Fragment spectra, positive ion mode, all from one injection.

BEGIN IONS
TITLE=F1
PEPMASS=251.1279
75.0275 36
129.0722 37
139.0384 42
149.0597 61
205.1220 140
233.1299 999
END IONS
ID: C14H19O4+; most likely C14H18O4 as [M+H]+. No structure assigned. Much of the strong signal is not assigned to this ion. Eluted at 17.4 min.

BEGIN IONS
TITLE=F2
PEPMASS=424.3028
335.2357 53 C24H31O+ (H11NO4 lost)
353.2473 229 C24H33O2+ (H9NO3 lost)
371.2561 999 C24H35O3+ (2 H2O + NH3 lost)
389.2752 24
424.3042 239 C24H42NO5+ precursor
END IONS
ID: [M+NH4]+ of C24H38O5; a weak lead is 7-Ketodeoxycholic acid, CC(CCC(=O)O)C1CCC2C3C(=O)CC4CC(O)CCC4(C)C3CC(O)C12C or something close to it. Class: Steroids and steroid derivatives. Eluted at 17.7 min.
Candidates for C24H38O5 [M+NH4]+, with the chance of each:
- 7-Ketodeoxycholic acid, CC(CCC(=O)O)C1CCC2C3C(=O)CC4CC(O)CCC4(C)C3CC(O)C12C 0.28
- CC(CCC(=O)O)C1CCC2C3C(=O)C(O)C4CC(O)CCC4(C)C3CCC12C 0.03
- something else 0.69

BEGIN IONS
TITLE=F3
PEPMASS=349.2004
151.0771 327 C9H11O2+ (C11H18O3 lost)
157.1193 94
157.1314 47
179.0686 63
185.1319 47 C14H17+ (C6H12O5 lost)
197.1352 88 C15H17+ (C5H12O5 lost)
199.1508 137 C15H19+ (C5H10O5 lost)
225.1614 52
239.1764 87
241.1995 150
243.1771 210 C17H23O+ (C3H6O4 lost)
257.1943 85
275.1985 41
278.2147 63
285.1886 855 C19H25O2+ (CH2O2 + H2O lost)
287.1929 90
289.1654 53
295.2234 97
296.2268 441
303.1078 44
303.1947 305 C19H27O3+ (CH2O2 lost)
307.0976 44
313.1787 221 C20H25O3+ (2 H2O lost)
313.2121 127
314.2481 67
331.1918 728 C20H27O4+ (H2O lost)
332.2242 46
349.2016 999 C20H29O5+ precursor
END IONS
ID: C20H29O5+; most likely C20H28O5 as [M+H]+. No structure assigned. Eluted at 17.8 min.

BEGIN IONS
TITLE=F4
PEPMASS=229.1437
157.1025 26
175.1103 47
176.1508 154
193.1227 327 C12H17O2+ (2 H2O lost)
194.1605 138
211.1325 999 C12H19O3+ (H2O lost)
212.1729 101
229.1450 41 C12H21O4+ precursor
END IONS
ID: C12H21O4+; most likely C12H20O4 as [M+H]+. No structure assigned. Eluted at 17.4 min.

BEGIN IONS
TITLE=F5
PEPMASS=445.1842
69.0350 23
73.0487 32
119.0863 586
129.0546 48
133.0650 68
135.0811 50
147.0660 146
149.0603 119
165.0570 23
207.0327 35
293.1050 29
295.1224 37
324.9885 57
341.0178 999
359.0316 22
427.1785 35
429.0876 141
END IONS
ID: Likely siloxane background ion. Eluted at 17.2 min.

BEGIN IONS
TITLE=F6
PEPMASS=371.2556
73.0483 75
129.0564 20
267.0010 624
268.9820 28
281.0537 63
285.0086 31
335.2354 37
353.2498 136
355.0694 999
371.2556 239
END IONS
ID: Best ion formula, uncertain: C24H35O3+. Much of the strong signal is not assigned to this ion. Eluted at 17.8 min.

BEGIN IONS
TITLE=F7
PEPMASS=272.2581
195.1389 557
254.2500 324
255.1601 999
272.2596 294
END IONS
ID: Best ion formula, uncertain: C16H34NO2+. Much of the strong signal is not assigned to this ion. Eluted at 17.5 min.

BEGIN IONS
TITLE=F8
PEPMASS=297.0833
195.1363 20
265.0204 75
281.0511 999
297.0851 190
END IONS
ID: Likely siloxane background ion. Eluted at 17.5 min.

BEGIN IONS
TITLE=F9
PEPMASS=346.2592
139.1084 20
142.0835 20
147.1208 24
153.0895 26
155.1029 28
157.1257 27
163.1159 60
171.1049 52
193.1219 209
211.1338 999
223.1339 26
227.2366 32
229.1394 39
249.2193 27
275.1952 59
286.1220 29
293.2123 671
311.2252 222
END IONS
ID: Best ion formula, uncertain: C18H36NO5+. This scan alone may not settle the call. Much of the strong signal is not assigned to this ion. Eluted at 17.4 min.

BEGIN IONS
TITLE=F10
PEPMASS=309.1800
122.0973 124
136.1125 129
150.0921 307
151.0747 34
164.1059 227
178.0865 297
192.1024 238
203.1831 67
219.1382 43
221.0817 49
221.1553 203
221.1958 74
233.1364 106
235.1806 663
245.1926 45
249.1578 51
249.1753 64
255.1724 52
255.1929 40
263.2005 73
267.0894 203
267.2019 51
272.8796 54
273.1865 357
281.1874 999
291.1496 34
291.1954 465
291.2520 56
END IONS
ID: Losses from the precursor: CO to 281.1874, C2H2O3 to 235.1806. By mass alone: 122.0973 C8H12N+. No formula scored well. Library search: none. Eluted at 17.4 min.

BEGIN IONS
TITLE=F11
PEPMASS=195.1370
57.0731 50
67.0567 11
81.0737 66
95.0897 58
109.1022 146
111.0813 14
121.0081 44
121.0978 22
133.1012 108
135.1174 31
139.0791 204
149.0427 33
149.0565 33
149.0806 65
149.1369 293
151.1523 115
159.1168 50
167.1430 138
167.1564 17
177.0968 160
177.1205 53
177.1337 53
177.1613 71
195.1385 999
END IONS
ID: Best ion formula, uncertain: C12H19O2+. Eluted at 17.5 min.

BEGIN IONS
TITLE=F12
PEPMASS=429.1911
105.0694 28
129.0555 37
133.0655 999 C9H9O+
147.0673 24
243.1025 25
279.1236 216 C15H19O5+ (C9H10O2 lost)
341.0100 57
341.0323 30
341.0989 24
388.1671 26
411.1801 26
411.1959 35
429.1886 110 C24H29O7+ precursor
END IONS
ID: Best ion formula, uncertain: C24H29O7+. Eluted at 17.8 min.

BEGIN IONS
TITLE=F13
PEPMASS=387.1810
105.0695 999 C8H9+
121.0650 114 C8H9O+
147.0699 26
256.2654 20
257.2470 33
267.1308 28
283.0601 21
341.2216 27
349.1842 28
351.1550 27
351.2359 78
369.1566 44
369.1953 24
369.2432 84
369.2755 30
387.1854 321 C22H27O6+ precursor
END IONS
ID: Tentatively Cc1ccc(C2OC3COC(c4ccc(C)cc4)OC3C(C(O)CO)O2)cc1 (C22H26O6, [M+H]+). This scan alone may not settle the call. Eluted at 17.9 min.
Candidates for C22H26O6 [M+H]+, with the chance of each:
- Cc1ccc(C2OC3COC(c4ccc(C)cc4)OC3C(C(O)CO)O2)cc1 0.62
- something else 0.38

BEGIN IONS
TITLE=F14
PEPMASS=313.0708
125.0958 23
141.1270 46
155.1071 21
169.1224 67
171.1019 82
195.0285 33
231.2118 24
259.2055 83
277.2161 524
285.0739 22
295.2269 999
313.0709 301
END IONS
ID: Best ion formula, uncertain: C17H13O6+. This scan alone may not settle the call. Much of the strong signal is not assigned to this ion. Eluted at 17.4 min.

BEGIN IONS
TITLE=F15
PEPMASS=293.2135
95.0519 31
109.1012 12 C8H13+ (C10H16O3 lost)
119.0797 20
145.1032 27 C11H13+ (C7H16O3 lost)
147.1145 9
149.0997 9
151.1081 15
159.1148 11
161.1350 25
163.1136 55 C11H15O+ (C7H14O2 lost)
165.1217 12
187.1128 10
191.1432 16 C13H19O+ (C5H10O2 lost)
193.1280 21
195.1242 13
201.1273 11
205.1348 16
211.1432 11
223.1347 100 C13H19O3+ (C5H10 lost)
239.1770 18
247.1521 9
247.2160 13
257.1840 9
275.1608 9
275.1989 220 C18H27O2+ (H2O lost)
290.2765 42
290.2901 10
293.2123 999 C18H29O3+ precursor
END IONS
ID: Best ion formula, uncertain: C18H29O3+. Eluted at 17.4 min.

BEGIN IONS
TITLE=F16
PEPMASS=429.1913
105.0707 34
129.0575 38
133.0661 999 C9H9O+
155.1074 34
191.1140 23
237.1117 306 C13H17O4+ (C11H12O3 lost)
265.1251 76 C18H17O2+ (C6H12O5 lost)
279.1079 28
279.1200 133 C22H15+ (C2H14O7 lost)
279.1444 28
293.1786 170 C17H25O4+ (C7H4O3 lost)
329.2485 50
341.0139 77
355.1855 146
367.1785 42
388.1735 98
393.2755 33
411.1849 45 C24H27O6+ (H2O lost)
411.2291 190
411.2531 150
429.1969 137 C24H29O7+ precursor
END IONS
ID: Best ion formula, uncertain: C24H29O7+. This scan alone may not settle the call. Eluted at 17.4 min.

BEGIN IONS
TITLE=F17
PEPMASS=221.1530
57.0748 64
67.0596 35
105.0720 32
109.1029 66 C8H13+ (C6H8O2 lost)
119.0858 78 C9H11+ (C5H10O2 lost)
121.0594 32
121.0673 53
123.0795 55 C8H11O+ (C6H10O lost)
133.1033 118 C10H13+ (C4H8O2 lost)
137.0936 90
147.1173 82 C11H15+ (C3H6O2 lost)
153.0925 117 C9H13O2+ (C5H8 lost)
161.0983 68 C11H13O+ (C3H8O lost)
161.1315 230 C12H17+ (C2H4O2 lost)
161.1481 39
163.0864 31
165.0911 191 C10H13O2+ (C4H8 lost)
175.1472 173 C13H19+ (CH2O2 lost)
177.1262 66
177.1630 389 C13H21+ (CO2 lost)
185.1358 34
192.0856 34
193.1600 343 C13H21O+ (CO lost)
203.1419 115 C14H19O+ (H2O lost)
203.1815 992
206.1621 81
219.1478 37
221.1562 999 C14H21O2+ precursor
END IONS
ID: Best ion formula, uncertain: C14H21O2+. This scan alone may not settle the call. Eluted at 17.5 min.
Candidates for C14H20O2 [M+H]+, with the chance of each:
- CC1(C)C2CCCC2C23CCCC12OC3=O 0.12
- 3,5-Di-tert-butyl-o-benzoquinone, CC(C)(C)C1=CC(=O)C(=O)C(C(C)(C)C)=C1 0.06
- 8-but-3-enyl-9,9-dimethyl-2-oxaspiro[4.4]non-7-en-1-one, C=CCCC1=CCC2(CCOC2=O)C1(C)C 0.05
- something else 0.77

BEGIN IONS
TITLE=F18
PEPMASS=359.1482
91.0541 999 C7H7+
97.0332 61
105.0332 206 C7H5O+
129.0488 88
147.0644 94 C6H11O4+
169.1122 81
171.0997 162
202.1055 88
228.2326 70
251.0942 25
253.1686 25
267.0854 126 C13H15O6+ (C7H8 lost)
271.2635 140
271.2902 77
302.2707 54
304.2953 270
323.0111 111
323.0411 56
END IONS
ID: Best ion formula, uncertain: C20H23O6+. Eluted at 17.3 min.
Candidates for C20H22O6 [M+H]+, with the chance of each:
- O=C(OC1COC(CO)C(OCc2ccccc2)C1O)c1ccccc1 0.15
- COC1OC(COC(=O)c2ccccc2)C(OCc2ccccc2)C1O 0.07
- COC1OC(CO)C(OCc2ccccc2)C1OC(=O)c1ccccc1 0.06
- COC1OCC(OC(=O)c2ccccc2)C(O)C1OCc1ccccc1 0.06
- something else 0.66

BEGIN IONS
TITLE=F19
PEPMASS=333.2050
115.0584 39
133.0948 56
143.0841 51
169.0920 63
173.1359 136
175.1127 65 C12H15O+ (C6H15NaO3 lost)
177.1329 32
183.1239 116
197.1371 51
199.1476 421
199.1691 95 C12H23O2+ (C6H7NaO2 lost)
209.1547 53 C13H21O2+ (C5H9NaO2 lost)
217.1288 126
217.1579 36
231.1341 19
241.2074 133
245.1523 191
257.1861 421 C16H26NaO+ (C2H4O3 lost)
269.1775 318 C15H25O4+ (C3H5Na lost)
269.1893 626 C17H26NaO+ (CH2O2 + H2O lost)
279.2249 143
287.2000 659 C17H28NaO2+ (CH2O2 lost)
297.1878 158
297.2230 21
315.1940 130 C18H28NaO3+ (H2O lost)
315.2077 130
315.2195 43
333.2055 999 C18H30NaO4+ precursor
END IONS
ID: C18H30NaO4+; most likely C18H30O4 as [M+Na]+. No structure assigned. Another ion of the same compound would help confirm this. Eluted at 17.3 min.

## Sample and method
MS platform: TripleTOF 5600
Method: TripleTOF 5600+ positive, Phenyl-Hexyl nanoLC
Run type: pooled QC
Title: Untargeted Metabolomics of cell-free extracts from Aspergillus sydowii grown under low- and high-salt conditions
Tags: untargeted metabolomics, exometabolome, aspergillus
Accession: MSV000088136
